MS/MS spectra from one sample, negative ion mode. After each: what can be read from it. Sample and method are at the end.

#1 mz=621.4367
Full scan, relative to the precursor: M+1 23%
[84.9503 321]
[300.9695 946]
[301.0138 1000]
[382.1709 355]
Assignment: Best ion formula, uncertain: C36H61O8-. A better scan would help confirm this. Some main peaks are unassigned, so the spectrum may be mixed. tR 9.2 min. Collision energy 40.

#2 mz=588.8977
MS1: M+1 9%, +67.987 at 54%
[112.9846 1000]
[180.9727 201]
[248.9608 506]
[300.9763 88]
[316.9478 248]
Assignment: Likely inorganic or metal-containing ion. Estimated probability 0.80. tR 9.2 min. Collision energy 40.

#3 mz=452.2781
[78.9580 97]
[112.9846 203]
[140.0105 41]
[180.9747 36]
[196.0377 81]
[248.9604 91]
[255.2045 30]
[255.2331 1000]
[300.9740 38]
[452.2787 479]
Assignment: Best ion formula, uncertain: C21H43NO7P-. A better scan would help confirm this. The spectrum may be mixed. tR 9.3 min. Collision energy 40.

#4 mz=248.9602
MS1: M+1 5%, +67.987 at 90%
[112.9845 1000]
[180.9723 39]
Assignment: Reads as salt cluster ion (C4O4F6Na-). Estimated probability 0.97. tR 9.2 min. Collision energy 40.

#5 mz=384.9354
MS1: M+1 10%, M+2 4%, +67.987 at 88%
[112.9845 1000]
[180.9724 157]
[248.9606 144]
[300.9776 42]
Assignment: Reads as salt cluster ion (C6O6F9Na2-). Estimated probability 0.96. tR 9.2 min. Collision energy 40.

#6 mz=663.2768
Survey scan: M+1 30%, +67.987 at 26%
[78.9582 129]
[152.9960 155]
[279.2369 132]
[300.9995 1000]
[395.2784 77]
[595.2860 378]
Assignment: Best ion formula, uncertain: C28H49NaO14P-. This ion alone may not settle the call. tR 9.2 min. Collision energy 40.

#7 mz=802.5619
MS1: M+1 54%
[213.0630 85]
[215.9923 1000]
[279.2345 142]
[300.9706 210]
[301.0100 188] C11H10O8P-
[630.5421 114] C40H72NO4-
Assignment: Likely the lipid PC 34:2 (C42H80NO8P, [M+HCOO]-). Estimated probability 0.74. tR 9.3 min. Collision energy 40.

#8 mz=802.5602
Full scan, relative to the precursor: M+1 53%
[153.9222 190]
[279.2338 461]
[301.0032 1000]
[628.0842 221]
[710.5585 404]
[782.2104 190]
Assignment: Ion formula C43H81NO10P-; adduct and structure open. tR 9.2 min. Collision energy 40.

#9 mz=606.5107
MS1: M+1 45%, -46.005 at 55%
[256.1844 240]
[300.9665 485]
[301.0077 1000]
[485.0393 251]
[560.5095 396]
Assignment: Best ion formula, uncertain: C37H68NO5-. Some main peaks are unassigned, so the spectrum may be mixed. tR 9.2 min. Collision energy 40.

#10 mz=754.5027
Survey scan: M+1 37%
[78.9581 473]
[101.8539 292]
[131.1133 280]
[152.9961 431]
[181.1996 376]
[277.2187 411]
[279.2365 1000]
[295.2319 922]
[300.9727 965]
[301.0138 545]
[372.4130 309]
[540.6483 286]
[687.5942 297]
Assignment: Best ion formula, uncertain: C41H73NO9P-. A better scan would help confirm this. tR 9.3 min. Collision energy 40.

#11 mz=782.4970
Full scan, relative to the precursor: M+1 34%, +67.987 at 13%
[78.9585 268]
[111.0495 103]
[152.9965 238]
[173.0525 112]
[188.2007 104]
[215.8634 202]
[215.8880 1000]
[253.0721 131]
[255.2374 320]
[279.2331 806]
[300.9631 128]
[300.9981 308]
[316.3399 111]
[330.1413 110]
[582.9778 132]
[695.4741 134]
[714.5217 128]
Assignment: Best ion formula, uncertain: C42H73NO10P-. tR 9.2 min. Collision energy 40.

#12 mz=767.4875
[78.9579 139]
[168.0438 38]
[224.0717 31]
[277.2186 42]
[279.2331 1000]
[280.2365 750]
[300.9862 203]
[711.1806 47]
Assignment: Ion formula C42H72O10P-; adduct and structure open. The spectrum may be mixed. tR 9.2 min. Collision energy 40.

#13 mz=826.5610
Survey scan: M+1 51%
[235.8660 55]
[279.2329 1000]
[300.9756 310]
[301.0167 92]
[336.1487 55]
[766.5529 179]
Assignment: Best ion formula, uncertain: C45H81NO10P-. tR 9.3 min. Collision energy 40.

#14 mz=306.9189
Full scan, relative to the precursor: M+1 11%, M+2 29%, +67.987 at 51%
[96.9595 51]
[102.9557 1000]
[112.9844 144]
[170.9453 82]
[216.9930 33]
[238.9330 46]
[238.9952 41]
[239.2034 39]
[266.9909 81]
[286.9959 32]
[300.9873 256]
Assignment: Likely inorganic or metal-containing ion. Estimated probability 0.80. tR 9.3 min. Collision energy 40.

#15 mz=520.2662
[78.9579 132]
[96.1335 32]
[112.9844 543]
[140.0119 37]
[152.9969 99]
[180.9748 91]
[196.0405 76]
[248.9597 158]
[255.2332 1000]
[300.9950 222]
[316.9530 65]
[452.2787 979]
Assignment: Best ion formula, uncertain: C22H44NNaO9P-. This ion alone may not settle the call. The spectrum may be mixed. tR 9.3 min. Collision energy 40.

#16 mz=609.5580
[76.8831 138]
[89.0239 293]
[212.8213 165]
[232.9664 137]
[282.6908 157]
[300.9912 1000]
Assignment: Likely inorganic or metal-containing ion. A better scan would help confirm this. Estimated probability 0.78. tR 9.2 min. Collision energy 40.

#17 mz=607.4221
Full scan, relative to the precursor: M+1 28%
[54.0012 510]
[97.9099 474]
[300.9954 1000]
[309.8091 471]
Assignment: Best ion formula, uncertain: C35H59O8-. Some main peaks are unassigned, so the spectrum may be mixed. tR 9.3 min. Collision energy 40.

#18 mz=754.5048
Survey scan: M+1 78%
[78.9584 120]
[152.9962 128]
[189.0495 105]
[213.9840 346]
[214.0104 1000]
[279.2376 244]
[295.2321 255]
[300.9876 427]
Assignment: Best ion formula, uncertain: C41H73NO9P-. A better scan would help confirm this. tR 9.2 min. Collision energy 40.

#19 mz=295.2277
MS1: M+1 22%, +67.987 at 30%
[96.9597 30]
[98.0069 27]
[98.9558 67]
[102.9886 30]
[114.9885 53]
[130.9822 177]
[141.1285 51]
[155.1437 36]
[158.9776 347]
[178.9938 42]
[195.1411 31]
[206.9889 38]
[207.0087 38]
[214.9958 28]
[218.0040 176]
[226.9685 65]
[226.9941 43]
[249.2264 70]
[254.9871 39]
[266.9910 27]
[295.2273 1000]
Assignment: Best ion formula, uncertain: C18H31O3-. This spectrum alone may not be enough to confirm it. tR 9.2 min. Collision energy 40.

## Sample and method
Organism: Triticum aestivum
Instrument: Thermo Q Exactive HF-X Orbitrap
Sample metadata: strain: Zhengmai 7698; extract: 80% methanol; material: grain; method: negative polarity, C18; chromatography: Reversed phase; Thermo Hypersil GOLD C18 (100 x 2.1mm, 1.9um); sample source: wheat grains
Title: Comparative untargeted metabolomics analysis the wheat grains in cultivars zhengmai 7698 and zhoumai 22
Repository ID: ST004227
